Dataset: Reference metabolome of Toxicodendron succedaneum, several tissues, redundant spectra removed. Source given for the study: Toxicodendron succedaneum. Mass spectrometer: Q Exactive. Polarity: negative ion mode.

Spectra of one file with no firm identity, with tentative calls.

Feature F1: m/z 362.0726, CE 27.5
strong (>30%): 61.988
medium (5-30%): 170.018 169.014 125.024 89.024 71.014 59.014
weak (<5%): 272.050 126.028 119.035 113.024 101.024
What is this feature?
Small ions: 125.024 C6H5O3-, 89.024 C3H5O3-, 71.014 C3H3O2-, 59.014 C2H3O2-.

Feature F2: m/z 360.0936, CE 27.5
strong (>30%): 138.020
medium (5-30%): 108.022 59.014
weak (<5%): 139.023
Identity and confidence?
Tentatively p-Nitrophenyl-alpha-galactopyranoside, O=[N+]([O-])c1ccc(OC2OC(CO)C(O)C(O)C2O)cc1 or a related isomer (C12H15NO8, [M+CH3COO]-).
Possible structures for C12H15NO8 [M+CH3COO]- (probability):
- p-Nitrophenyl-alpha-galactopyranoside, O=[N+]([O-])c1ccc(OC2OC(CO)C(O)C(O)C2O)cc1 0.52
- O=[N+]([O-])c1ccccc1OC1OC(CO)C(O)C(O)C1O 0.24
- none of these 0.24
Annotated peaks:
- m/z 59.014 C2H3O2-
- m/z 138.020 C6H4NO3-

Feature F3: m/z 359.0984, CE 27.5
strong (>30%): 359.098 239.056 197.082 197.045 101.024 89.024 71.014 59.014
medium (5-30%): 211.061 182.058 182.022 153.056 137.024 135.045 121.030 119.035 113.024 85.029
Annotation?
Tentatively COc1cc(C(=O)OCC2OC(O)C(O)C(O)C2O)cc(OC)c1O or a related isomer (C15H20O10, [M-H]-). Likely class: Tannins.
Possible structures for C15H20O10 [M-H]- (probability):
- COc1cc(C(=O)OCC2OC(O)C(O)C(O)C2O)cc(OC)c1O 0.63
- none of these 0.37
Annotated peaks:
- m/z 59.014 C2H3O2-
- m/z 71.014 C3H3O2-
- m/z 85.029 C4H5O2-
- m/z 89.024 C3H5O3-
- m/z 101.024 C4H5O3-
- m/z 113.024 C5H5O3-
- m/z 119.035 C4H7O4-
- m/z 121.030 C7H5O2-
- m/z 135.045 C8H7O2-
- m/z 137.024 C7H5O3-
- m/z 153.056 C8H9O3-
- m/z 182.022 C8H6O5-•
- m/z 197.045 C9H9O5-
- m/z 197.082 C10H13O4-
- m/z 211.061 C10H11O5-
- m/z 239.056 C11H11O6-
- m/z 359.098 precursor

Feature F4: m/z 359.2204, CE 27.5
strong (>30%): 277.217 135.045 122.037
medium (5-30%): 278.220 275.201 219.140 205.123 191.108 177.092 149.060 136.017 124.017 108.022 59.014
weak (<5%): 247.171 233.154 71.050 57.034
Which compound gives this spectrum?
Small ions: 59.014 C2H3O2-.

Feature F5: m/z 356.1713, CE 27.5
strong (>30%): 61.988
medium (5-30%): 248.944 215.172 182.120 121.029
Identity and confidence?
Ion formula probably C17H26NO7-.
Annotated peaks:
- m/z 121.029 C7H5O2-
- m/z 182.120 C10H16NO2-

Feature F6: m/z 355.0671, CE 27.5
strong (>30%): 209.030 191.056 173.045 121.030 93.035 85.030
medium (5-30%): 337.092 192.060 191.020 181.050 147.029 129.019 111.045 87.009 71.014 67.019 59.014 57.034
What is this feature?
[M-H]- of C15H16O10; probably Coumaroyl + C6H9O8, O=C(C=Cc1ccc(O)cc1)OC(C(=O)O)C(O)C(O)C(O)C(=O)O or a near isomer.
Possible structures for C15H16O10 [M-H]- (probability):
- Coumaroyl + C6H9O8, O=C(C=Cc1ccc(O)cc1)OC(C(=O)O)C(O)C(O)C(O)C(=O)O 0.13
- none of these 0.87
Annotated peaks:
- m/z 57.034 C3H5O-
- m/z 59.014 C2H3O2-
- m/z 67.019 C4H3O-
- m/z 71.014 C3H3O2-
- m/z 85.030 C4H5O2-
- m/z 87.009 C3H3O3-
- m/z 93.035 C6H5O-
- m/z 111.045 C6H7O2-
- m/z 121.030 C7H5O2-
- m/z 129.019 C5H5O4-
- m/z 147.029 C5H7O5-
- m/z 173.045 C7H9O5-
- m/z 181.050 C9H9O4-
- m/z 191.020 C6H7O7-
- m/z 191.056 C7H11O6-
- m/z 209.030 C6H9O8-

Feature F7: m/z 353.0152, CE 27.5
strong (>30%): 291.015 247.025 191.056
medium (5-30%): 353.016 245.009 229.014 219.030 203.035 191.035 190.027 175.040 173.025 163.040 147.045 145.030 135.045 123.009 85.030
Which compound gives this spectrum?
Likely formula C14H10O11 ([M-H]-, ion C14H9O11-).
Possible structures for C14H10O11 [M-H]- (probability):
- Dehydrohexahydroxydiphenic acid, O=C(O)C1=CC(=O)C2(O)Oc3c(O)c(O)cc(C(=O)O)c3C1C2(O)O 0.44
- O=C(O)c1cc(O)c(O)c(O)c1-c1c(O)c(O)c(O)c(O)c1C(=O)O (in silico) 0.06
- none of these 0.50
Annotated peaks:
- m/z 145.030 C9H5O2-
- m/z 175.040 C10H7O3-
- m/z 191.035 C10H7O4-
- m/z 203.035 C11H7O4-
- m/z 219.030 C11H7O5-
- m/z 247.025 C12H7O6-
- m/z 291.015 C13H7O8- (loss of CH2O3)
- m/z 353.016 precursor

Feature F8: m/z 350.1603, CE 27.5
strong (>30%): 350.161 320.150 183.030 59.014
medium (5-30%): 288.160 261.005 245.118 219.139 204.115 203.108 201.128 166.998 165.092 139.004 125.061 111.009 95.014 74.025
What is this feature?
Precursor loses CH2O to 320.150. Tentative formulas, best first: C18H24NO6- 0.56. If right, neutral C18H25NO6, [M-H]-. Assuming C18H24NO6-: fragment formulas: 320.150 C17H22NO5-, 219.139 C14H19O2-, 203.108 C13H15O2-, 201.128 C14H17O-, 183.030 C8H7O5-, 165.092 C10H13O2-, 125.061 C7H9O2-, 111.009 C5H3O3-, 95.014 C5H3O2-, 74.025 C2H4NO2-, 59.014 C2H3O2-.

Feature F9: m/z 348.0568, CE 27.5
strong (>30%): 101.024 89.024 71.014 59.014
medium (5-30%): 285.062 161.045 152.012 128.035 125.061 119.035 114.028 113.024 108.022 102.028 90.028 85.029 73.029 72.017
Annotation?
Tentative formulas, best first: C12H14NO11- 0.72. If right, neutral C12H15NO11, [M-H]-. Assuming C12H14NO11-: peaks explained: 161.045 C6H9O5-, 128.035 C5H6NO3-, 125.061 C7H9O2-, 119.035 C4H7O4-, 113.024 C5H5O3-, 101.024 C4H5O3-, 89.024 C3H5O3-, 85.029 C4H5O2-, 73.029 C3H5O2-, 71.014 C3H3O2-, 59.014 C2H3O2-.

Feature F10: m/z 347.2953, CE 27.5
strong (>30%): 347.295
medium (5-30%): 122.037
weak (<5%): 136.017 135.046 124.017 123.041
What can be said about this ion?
Tentatively 3-Heptadecylcatechol, CCCCCCCCCCCCCCCCCc1cccc(O)c1O or a related isomer (C23H40O2, [M-H]-).
Possible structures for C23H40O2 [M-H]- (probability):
- 3-Heptadecylcatechol, CCCCCCCCCCCCCCCCCc1cccc(O)c1O 0.65
- 4-heptadecylcatechol, CCCCCCCCCCCCCCCCCc1ccc(O)c(O)c1 0.03
- none of these 0.32
Annotated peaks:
- m/z 122.037 C7H6O2-•
- m/z 135.046 C8H7O2-
- m/z 347.295 precursor

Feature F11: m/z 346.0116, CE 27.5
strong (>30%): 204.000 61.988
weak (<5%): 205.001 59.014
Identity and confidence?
Unassigned.

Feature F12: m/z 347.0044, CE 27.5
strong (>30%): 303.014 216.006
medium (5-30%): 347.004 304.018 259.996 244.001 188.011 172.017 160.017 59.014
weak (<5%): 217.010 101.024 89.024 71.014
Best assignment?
Likely formula C15H8O10 ([M-H]-, ion C15H7O10-).

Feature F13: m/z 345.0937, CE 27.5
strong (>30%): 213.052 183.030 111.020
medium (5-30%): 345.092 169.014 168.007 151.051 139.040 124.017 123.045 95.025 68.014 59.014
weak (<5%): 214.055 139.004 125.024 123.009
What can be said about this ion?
Likely formula C13H18N2O9 ([M-H]-, ion C13H17N2O9-).
Possible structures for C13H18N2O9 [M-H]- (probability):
- O=C(O)C(O)CCn1c(=O)ccn(C2OC(CO)C(O)C2O)c1=O (in silico) 0.14
- none of these 0.86
Annotated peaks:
- m/z 59.014 C2H3O2-
- m/z 68.014 C3H2NO-
- m/z 95.025 C4H3N2O-
- m/z 111.020 C4H3N2O2-
- m/z 123.045 C7H7O2-
- m/z 125.024 C6H5O3-
- m/z 139.040 C7H7O3-
- m/z 151.051 C7H7N2O2-
- m/z 168.007 C7H4O5-•
- m/z 169.014 C7H5O5-
- m/z 183.030 C8H7O5-
- m/z 213.052 C8H9N2O5-
- m/z 345.092 precursor

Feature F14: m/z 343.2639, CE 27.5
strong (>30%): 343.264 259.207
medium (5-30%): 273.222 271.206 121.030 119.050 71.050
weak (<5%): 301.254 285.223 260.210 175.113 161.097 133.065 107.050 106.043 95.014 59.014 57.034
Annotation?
Ion formula probably C23H35O2-.
Annotated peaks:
- m/z 57.034 C3H5O-
- m/z 71.050 C4H7O-
- m/z 107.050 C7H7O-
- m/z 119.050 C8H7O-
- m/z 121.030 C7H5O2-
- m/z 133.065 C9H9O-
- m/z 259.207 C18H27O- (loss of C5H8O)
- m/z 271.206 C19H27O- (loss of C4H8O)
- m/z 273.222 C19H29O- (loss of C4H6O)
- m/z 285.223 C20H29O- (loss of C3H6O)
- m/z 301.254 C21H33O- (loss of C2H2O)
- m/z 343.264 precursor

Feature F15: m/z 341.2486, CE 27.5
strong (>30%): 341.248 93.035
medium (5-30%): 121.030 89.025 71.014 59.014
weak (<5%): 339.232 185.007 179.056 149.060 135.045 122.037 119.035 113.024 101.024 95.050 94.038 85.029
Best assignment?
Likely formula C23H34O2 ([M-H]-, ion C23H33O2-).
Annotated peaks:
- m/z 59.014 C2H3O2-
- m/z 71.014 C3H3O2-
- m/z 93.035 C6H5O-
- m/z 95.050 C6H7O-
- m/z 121.030 C7H5O2-
- m/z 135.045 C8H7O2-
- m/z 341.248 precursor

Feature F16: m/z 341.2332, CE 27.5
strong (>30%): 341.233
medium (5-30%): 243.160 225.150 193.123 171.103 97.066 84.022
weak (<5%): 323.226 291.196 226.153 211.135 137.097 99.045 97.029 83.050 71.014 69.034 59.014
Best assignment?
Tentatively the lipid FA 18:2;O3 methyl ester (C19H34O5, [M-H]-).
Annotated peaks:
- m/z 59.014 C2H3O2-
- m/z 69.034 C4H5O-
- m/z 71.014 C3H3O2-
- m/z 83.050 C5H7O-
- m/z 97.029 C5H5O2-
- m/z 97.066 C6H9O-
- m/z 99.045 C5H7O2-
- m/z 137.097 C9H13O-
- m/z 171.103 C9H15O3-
- m/z 193.123 C12H17O2-
- m/z 211.135 C12H19O3-
- m/z 225.150 C13H21O3-
- m/z 243.160 C13H23O4- (loss of C6H10O)
- m/z 291.196 C18H27O3- (loss of CH6O2)
- m/z 341.233 precursor

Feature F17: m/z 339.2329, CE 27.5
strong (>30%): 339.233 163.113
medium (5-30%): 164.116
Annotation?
[M-H]- of C23H32O2, probably 2,2`-Methylenebis(6-tert-butyl-p-cresol), Cc1cc(Cc2cc(C)cc(C(C)(C)C)c2O)c(O)c(C(C)(C)C)c1.
Possible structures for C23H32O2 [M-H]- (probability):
- 2,2`-Methylenebis(6-tert-butyl-p-cresol), Cc1cc(Cc2cc(C)cc(C(C)(C)C)c2O)c(O)c(C(C)(C)C)c1 0.88
- none of these 0.12
Annotated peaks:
- m/z 163.113 C11H15O-
- m/z 339.233 precursor

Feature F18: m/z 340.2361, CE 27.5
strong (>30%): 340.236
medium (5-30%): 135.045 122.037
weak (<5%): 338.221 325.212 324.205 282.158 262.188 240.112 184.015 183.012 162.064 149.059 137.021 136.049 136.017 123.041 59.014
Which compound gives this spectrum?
Precursor loses C6H6 to 262.188. Small ions: 59.014 C2H3O2-.

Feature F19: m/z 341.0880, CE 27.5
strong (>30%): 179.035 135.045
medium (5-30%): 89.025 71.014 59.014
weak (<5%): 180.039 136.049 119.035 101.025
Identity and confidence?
[M-H]- of C15H18O9; probably Caffeic acid 3-glucoside, O=C(O)C=Cc1ccc(O)c(OC2OC(CO)C(O)C(O)C2O)c1 or a near isomer.
Possible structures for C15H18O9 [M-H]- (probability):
- Glucocaffeic acid, O=C(O)C=Cc1ccc(OC2OC(CO)C(O)C(O)C2O)c(O)c1 0.10
- Caffeic acid hexoside, O=C(C=Cc1ccc(O)c(O)c1)OC1OC(CO)C(O)C(O)C1O 0.10
- Caffeic acid 3-glucoside, O=C(O)C=Cc1ccc(O)c(OC2OC(CO)C(O)C(O)C2O)c1 0.06
- none of these 0.74
Annotated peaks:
- m/z 59.014 C2H3O2-
- m/z 71.014 C3H3O2-
- m/z 89.025 C3H5O3-
- m/z 101.025 C4H5O3-
- m/z 135.045 C8H7O2-
- m/z 179.035 C9H7O4-

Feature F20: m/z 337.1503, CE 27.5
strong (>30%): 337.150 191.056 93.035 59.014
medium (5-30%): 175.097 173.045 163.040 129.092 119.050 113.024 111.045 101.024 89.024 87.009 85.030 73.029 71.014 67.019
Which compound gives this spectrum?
Ion formula probably C14H25O9-.
Annotated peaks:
- m/z 59.014 C2H3O2-
- m/z 67.019 C4H3O-
- m/z 71.014 C3H3O2-
- m/z 73.029 C3H5O2-
- m/z 85.030 C4H5O2-
- m/z 87.009 C3H3O3-
- m/z 89.024 C3H5O3-
- m/z 93.035 C6H5O-
- m/z 101.024 C4H5O3-
- m/z 111.045 C6H7O2-
- m/z 113.024 C5H5O3-
- m/z 119.050 C8H7O-
- m/z 129.092 C7H13O2-
- m/z 163.040 C9H7O3-
- m/z 173.045 C7H9O5-
- m/z 175.097 C8H15O4-
- m/z 191.056 C7H11O6-
- m/z 337.150 precursor

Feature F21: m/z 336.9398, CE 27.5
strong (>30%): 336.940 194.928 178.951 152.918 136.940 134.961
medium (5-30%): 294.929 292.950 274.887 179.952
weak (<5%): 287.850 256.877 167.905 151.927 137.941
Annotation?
Likely inorganic or metal-containing ion.

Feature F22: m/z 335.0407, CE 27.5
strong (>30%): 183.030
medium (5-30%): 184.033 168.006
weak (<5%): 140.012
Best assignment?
Tentatively COC(=O)c1cc(O)c(O)c(OC(=O)c2cc(O)c(O)c(O)c2)c1 or a related isomer (C15H12O9, [M-H]-).
Possible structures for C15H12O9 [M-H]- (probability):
- COC(=O)c1cc(O)c(O)c(OC(=O)c2cc(O)c(O)c(O)c2)c1 0.23
- COC(=O)c1cc(O)c(OC(=O)c2cc(O)c(O)c(O)c2)c(O)c1 (in silico) 0.07
- none of these 0.70
Annotated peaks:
- m/z 183.030 C8H7O5-

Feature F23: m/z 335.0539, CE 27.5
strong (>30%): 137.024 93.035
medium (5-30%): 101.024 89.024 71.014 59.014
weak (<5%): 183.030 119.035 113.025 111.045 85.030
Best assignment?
Ion formula probably C13H16ClO8-.
Annotated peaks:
- m/z 59.014 C2H3O2-
- m/z 71.014 C3H3O2-
- m/z 85.030 C4H5O2-
- m/z 89.024 C3H5O3-
- m/z 93.035 C6H5O-
- m/z 101.024 C4H5O3-
- m/z 113.025 C5H5O3-
- m/z 119.035 C4H7O4-
- m/z 137.024 C7H5O3-

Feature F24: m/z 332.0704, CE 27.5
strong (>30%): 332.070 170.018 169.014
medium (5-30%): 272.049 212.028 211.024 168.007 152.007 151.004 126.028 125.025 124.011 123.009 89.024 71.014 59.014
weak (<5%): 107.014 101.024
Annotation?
Precursor loses C2H4O2 to 272.049, C6H10O5 to 170.018, C6H12O6 to 152.007. Small ions: 125.025 C6H5O3-, 101.024 C4H5O3-, 89.024 C3H5O3-, 71.014 C3H3O2-, 59.014 C2H3O2-. Commonly read as 89.024 (lactate), though other structures fit.

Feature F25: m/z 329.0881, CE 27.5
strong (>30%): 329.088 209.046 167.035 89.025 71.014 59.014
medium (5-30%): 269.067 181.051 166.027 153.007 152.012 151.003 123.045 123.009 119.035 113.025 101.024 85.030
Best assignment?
Tentatively COc1cc(C(=O)OCC2OC(O)C(O)C(O)C2O)ccc1O or a related isomer (C14H18O9, [M-H]-).
Possible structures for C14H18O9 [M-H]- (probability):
- COc1cc(C(=O)OCC2OC(O)C(O)C(O)C2O)ccc1O 0.32
- none of these 0.68
Annotated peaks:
- m/z 59.014 C2H3O2-
- m/z 71.014 C3H3O2-
- m/z 85.030 C4H5O2-
- m/z 89.025 C3H5O3-
- m/z 101.024 C4H5O3-
- m/z 113.025 C5H5O3-
- m/z 119.035 C4H7O4-
- m/z 123.045 C7H7O2-
- m/z 152.012 C7H4O4-•
- m/z 167.035 C8H7O4-
- m/z 181.051 C9H9O4-
- m/z 209.046 C10H9O5-
- m/z 269.067 C12H13O7- (loss of C2H4O2)
- m/z 329.088 precursor
